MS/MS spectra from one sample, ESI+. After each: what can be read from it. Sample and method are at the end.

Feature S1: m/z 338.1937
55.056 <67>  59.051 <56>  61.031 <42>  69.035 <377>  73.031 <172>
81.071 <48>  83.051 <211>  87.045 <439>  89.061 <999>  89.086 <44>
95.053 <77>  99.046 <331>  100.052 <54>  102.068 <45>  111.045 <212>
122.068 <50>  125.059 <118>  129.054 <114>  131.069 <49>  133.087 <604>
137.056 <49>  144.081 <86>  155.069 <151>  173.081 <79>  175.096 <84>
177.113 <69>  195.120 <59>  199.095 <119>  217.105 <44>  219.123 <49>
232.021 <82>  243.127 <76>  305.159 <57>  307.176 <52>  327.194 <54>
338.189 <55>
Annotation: Small ions: 111.045 C6H7O2+, 99.046 C5H7O2+, 89.061 C4H9O2+, 87.045 C4H7O2+, 55.056 C4H7+. Commonly read as 89.061 (polyethylene glycol unit), though other structures fit. Ranked ion formulas (unconfirmed): C18H28NO5+ 0.33. It comes off at 154 s.

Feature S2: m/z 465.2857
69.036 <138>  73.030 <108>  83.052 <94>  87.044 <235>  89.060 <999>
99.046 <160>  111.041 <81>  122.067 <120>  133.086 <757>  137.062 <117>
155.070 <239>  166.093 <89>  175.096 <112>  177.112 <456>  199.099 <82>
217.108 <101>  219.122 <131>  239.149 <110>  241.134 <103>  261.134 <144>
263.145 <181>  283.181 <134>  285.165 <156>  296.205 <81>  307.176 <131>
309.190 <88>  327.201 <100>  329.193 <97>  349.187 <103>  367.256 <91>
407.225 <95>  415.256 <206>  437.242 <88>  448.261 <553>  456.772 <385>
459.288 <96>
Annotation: Precursor loses NH3 to 448.261. Small ions: 99.046 C5H7O2+, 89.060 C4H9O2+, 87.044 C4H7O2+. Commonly read as 89.060 (polyethylene glycol unit), though other structures fit. It comes off at 150 s.

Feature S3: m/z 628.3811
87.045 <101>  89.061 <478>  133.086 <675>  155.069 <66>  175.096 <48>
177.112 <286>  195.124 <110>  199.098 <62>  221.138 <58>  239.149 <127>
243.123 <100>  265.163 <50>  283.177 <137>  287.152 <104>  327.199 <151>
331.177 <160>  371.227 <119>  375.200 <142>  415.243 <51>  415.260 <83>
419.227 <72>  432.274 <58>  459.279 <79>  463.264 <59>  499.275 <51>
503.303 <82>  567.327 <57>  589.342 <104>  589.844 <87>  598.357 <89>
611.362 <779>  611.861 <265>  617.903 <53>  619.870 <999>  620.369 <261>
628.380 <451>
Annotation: Precursor loses NH3 to 611.362. Small ions: 89.061 C4H9O2+, 87.045 C4H7O2+. Commonly read as 89.061 (polyethylene glycol unit), though other structures fit. It comes off at 151 s.

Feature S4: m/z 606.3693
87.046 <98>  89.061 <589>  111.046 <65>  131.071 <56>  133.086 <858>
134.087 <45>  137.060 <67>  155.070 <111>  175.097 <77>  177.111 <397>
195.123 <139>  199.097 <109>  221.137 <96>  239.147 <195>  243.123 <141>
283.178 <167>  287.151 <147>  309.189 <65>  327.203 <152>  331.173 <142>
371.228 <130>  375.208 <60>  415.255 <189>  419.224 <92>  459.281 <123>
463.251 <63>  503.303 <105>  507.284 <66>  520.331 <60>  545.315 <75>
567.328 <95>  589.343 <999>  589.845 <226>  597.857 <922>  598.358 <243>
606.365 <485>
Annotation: Small ions: 111.046 C6H7O2+, 89.061 C4H9O2+. Commonly read as 89.061 (polyethylene glycol unit), though other structures fit. It comes off at 153 s.

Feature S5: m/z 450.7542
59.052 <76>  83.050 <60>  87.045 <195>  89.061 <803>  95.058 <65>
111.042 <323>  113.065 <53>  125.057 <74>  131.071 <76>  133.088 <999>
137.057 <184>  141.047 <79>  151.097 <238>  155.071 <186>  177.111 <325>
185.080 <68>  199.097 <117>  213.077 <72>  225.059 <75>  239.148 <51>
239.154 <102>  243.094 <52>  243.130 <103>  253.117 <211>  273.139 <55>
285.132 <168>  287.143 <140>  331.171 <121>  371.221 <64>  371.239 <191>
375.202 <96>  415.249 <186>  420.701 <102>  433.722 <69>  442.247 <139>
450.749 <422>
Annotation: Small ions: 89.061 C4H9O2+, 87.045 C4H7O2+. Commonly read as 89.061 (polyethylene glycol unit), though other structures fit. It comes off at 154 s.

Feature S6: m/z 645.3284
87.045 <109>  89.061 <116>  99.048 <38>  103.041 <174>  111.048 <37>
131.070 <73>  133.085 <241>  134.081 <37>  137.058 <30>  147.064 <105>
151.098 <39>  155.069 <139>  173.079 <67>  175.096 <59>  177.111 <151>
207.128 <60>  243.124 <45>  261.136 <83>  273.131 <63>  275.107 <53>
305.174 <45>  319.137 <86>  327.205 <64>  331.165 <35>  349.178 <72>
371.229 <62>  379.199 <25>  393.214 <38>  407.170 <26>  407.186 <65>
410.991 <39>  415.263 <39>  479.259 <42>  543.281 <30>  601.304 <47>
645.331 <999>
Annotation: Tentative composition C28H53O16+. It comes off at 151 s.
Possible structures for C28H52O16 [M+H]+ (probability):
O=C(O)CCCCC(=O)OCCOCCOCCOCCOCCOCCOCCOCCOCCOCCOCC(=O)O (0.23)
COCC1OC(O)C(OC)C(OC)C1OC1OC(COC)C(OC2OC(COC)C(OC)C(OC)C2OC)C(OC)C1OC (0.07)
COCC1OC(OCC2OC(O)C(OC)C(OC3OC(COC)C(OC)C(OC)C3OC)C2OC)C(OC)C(OC)C1OC (0.07)
COCC1OC(OCC2OC(OCC3OC(O)C(OC)C(OC)C3OC)C(OC)C(OC)C2OC)C(OC)C(OC)C1OC (0.06)
none of these (0.57)
Peak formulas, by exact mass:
87.045 = C4H7O2+
89.061 = C4H9O2+
103.041 = C4H7O3+
131.070 = C6H11O3+
133.085 = C6H13O3+
151.098 = C6H15O4+
175.096 = C8H15O4+
177.111 = C8H17O4+
243.124 = C12H19O5+
261.136 = C12H21O6+
273.131 = C20H17O+
275.107 = C19H15O2+
305.174 = C18H25O4+
327.205 = C14H31O8+
371.229 = C16H35O9+
379.199 = C17H31O9+
393.214 = C18H33O9+
543.281 = C27H43O11+
645.331 = precursor

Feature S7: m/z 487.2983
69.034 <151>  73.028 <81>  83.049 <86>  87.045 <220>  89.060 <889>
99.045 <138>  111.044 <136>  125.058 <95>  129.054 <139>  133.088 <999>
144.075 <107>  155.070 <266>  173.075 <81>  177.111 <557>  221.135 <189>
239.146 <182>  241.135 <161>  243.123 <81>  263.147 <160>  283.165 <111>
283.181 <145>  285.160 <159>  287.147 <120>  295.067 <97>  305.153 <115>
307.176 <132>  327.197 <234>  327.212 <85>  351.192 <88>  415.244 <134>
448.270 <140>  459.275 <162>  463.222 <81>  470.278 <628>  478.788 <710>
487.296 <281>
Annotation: Precursor loses NH3 to 470.278. Small ions: 89.060 C4H9O2+, 87.045 C4H7O2+, 73.028 C3H5O2+. Commonly read as 89.060 (polyethylene glycol unit), though other structures fit. It comes off at 152 s.

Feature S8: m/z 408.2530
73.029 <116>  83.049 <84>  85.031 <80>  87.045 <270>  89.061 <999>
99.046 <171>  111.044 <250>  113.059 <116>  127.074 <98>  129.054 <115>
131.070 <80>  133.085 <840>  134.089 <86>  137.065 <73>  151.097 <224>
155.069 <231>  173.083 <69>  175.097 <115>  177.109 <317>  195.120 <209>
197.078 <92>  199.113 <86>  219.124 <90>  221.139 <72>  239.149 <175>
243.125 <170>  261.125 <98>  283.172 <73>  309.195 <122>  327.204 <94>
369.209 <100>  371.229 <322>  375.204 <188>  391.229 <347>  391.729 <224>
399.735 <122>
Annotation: Precursor loses NH3 to 391.229. Small ions: 99.046 C5H7O2+, 89.061 C4H9O2+, 87.045 C4H7O2+, 73.029 C3H5O2+. Commonly read as 89.061 (polyethylene glycol unit), though other structures fit. It comes off at 152 s.

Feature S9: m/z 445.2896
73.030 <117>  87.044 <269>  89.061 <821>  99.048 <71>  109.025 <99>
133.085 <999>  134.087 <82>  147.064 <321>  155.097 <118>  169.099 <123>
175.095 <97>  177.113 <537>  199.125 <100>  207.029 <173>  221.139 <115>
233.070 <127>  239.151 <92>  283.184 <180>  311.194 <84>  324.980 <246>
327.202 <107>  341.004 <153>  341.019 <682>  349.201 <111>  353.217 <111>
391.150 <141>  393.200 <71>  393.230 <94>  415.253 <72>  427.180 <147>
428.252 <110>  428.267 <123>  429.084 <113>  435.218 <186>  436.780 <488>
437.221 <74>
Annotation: Precursor loses NH3 to 428.267. Small ions: 89.061 C4H9O2+, 87.044 C4H7O2+, 73.030 C3H5O2+. Commonly read as 89.061 (polyethylene glycol unit), though other structures fit. It comes off at 151 s.

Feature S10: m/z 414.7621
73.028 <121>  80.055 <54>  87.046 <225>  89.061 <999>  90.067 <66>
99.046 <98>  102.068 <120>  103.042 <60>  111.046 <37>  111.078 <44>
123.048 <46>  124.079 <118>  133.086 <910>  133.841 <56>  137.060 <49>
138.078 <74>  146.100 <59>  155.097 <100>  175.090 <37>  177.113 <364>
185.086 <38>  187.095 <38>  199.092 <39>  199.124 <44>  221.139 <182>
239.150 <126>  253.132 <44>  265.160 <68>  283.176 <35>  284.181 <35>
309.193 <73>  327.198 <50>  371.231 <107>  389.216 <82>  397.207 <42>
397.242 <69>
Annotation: Small ions: 99.046 C5H7O2+, 89.061 C4H9O2+, 87.046 C4H7O2+, 73.028 C3H5O2+. Commonly read as 89.061 (polyethylene glycol unit), though other structures fit. It comes off at 151 s.

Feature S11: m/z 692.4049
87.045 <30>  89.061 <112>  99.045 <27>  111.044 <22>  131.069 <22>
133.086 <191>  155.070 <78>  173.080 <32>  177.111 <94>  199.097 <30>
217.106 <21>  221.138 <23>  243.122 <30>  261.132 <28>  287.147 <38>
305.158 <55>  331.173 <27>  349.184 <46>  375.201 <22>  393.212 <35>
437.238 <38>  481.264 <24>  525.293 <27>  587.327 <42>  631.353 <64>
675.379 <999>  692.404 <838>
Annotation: C30H62NO16+; most likely C30H58O16 as [M+NH4]+. No structure assigned. It comes off at 153 s.
Possible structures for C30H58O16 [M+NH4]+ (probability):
OCCOCCOCCOCCOCCOCCOC1COC2C(OCCOCCOCCOCCOCCOCCO)COC12 (in silico) (0.08)
O=C(O)CCCCC(=O)OCCOCCOCCOCCOCCOCCOCCOCCOCCOCCOCCOCCO (0.04)
O=C(CCCCC(=O)OCCOCCOCCOCCOCCOCCO)OCCOCCOCCOCCOCCOCCO (in silico) (0.03)
none of these (0.85)
Peak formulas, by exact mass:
89.061 = C4H9O2+
133.086 = C6H13O3+
155.070 = C8H11O3+
177.111 = C8H17O4+
305.158 = C14H25O7+
587.327 = C26H51O14+
631.353 = C28H55O15+ (loss of C2H7NO)
675.379 = C30H59O16+ (loss of NH3)
692.404 = precursor

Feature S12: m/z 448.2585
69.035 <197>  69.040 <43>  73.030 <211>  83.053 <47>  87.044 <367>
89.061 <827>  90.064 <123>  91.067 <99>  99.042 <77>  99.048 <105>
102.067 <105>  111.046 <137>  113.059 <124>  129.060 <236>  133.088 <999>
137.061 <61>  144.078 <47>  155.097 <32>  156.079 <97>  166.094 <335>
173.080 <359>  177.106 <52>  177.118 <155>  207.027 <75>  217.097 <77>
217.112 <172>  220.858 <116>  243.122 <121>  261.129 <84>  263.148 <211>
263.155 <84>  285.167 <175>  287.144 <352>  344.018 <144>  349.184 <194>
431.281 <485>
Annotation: Small ions: 89.061 C4H9O2+, 87.044 C4H7O2+, 73.030 C3H5O2+. Commonly read as 89.061 (polyethylene glycol unit), though other structures fit. It comes off at 150 s.

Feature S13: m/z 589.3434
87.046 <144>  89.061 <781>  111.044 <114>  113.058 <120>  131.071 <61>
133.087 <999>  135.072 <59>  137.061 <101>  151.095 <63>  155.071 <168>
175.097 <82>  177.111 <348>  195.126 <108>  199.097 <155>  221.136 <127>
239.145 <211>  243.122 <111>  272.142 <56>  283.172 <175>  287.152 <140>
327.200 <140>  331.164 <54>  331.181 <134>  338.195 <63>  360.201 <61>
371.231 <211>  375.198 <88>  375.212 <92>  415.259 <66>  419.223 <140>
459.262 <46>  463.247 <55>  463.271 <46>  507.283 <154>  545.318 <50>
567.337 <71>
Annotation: Small ions: 89.061 C4H9O2+, 87.046 C4H7O2+. Commonly read as 89.061 (polyethylene glycol unit), though other structures fit. It comes off at 150 s.

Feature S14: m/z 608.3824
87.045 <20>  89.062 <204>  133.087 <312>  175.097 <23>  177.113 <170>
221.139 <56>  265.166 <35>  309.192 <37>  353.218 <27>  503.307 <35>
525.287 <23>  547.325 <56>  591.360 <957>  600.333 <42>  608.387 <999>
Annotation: [M+NH4]+ of C26H54O14, probably HO-PEG13-OH, OCCOCCOCCOCCOCCOCCOCCOCCOCCOCCOCCOCCOCCO. It comes off at 149 s.
Possible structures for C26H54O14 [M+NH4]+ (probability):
HO-PEG13-OH, OCCOCCOCCOCCOCCOCCOCCOCCOCCOCCOCCOCCOCCO (0.83)
none of these (0.17)
Peak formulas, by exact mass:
133.087 = C6H13O3+ from *CCOCCOCCO
177.113 = C8H17O4+ from *CCOCCOCCOCCO
221.139 = C10H21O5+ from *CCOCCOCCOCCOCCO
591.360 = C26H55O14+ (loss of NH3)
608.387 = precursor

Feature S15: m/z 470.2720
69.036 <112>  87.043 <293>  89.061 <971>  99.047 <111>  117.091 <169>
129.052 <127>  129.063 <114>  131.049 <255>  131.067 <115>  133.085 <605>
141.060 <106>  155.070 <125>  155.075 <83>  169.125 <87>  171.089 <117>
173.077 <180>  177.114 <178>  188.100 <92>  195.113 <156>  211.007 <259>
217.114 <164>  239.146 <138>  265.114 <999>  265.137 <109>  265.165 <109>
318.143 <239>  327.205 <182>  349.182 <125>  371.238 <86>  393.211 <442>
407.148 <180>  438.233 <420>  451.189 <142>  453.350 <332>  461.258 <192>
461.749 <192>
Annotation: Small ions: 89.061 C4H9O2+, 87.043 C4H7O2+. Commonly read as 89.061 (polyethylene glycol unit), though other structures fit. It comes off at 154 s.

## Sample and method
Organism: Homo sapiens
Mass spectrometer: Q-Tof Premier
Study design: Serum metabolomics of human samples analysed by LC-MS on a Q-Tof Premier.
Method: Q-Tof Premier
Material: serum
Dataset: serum metabolomics
Tags: serum, metabolomics
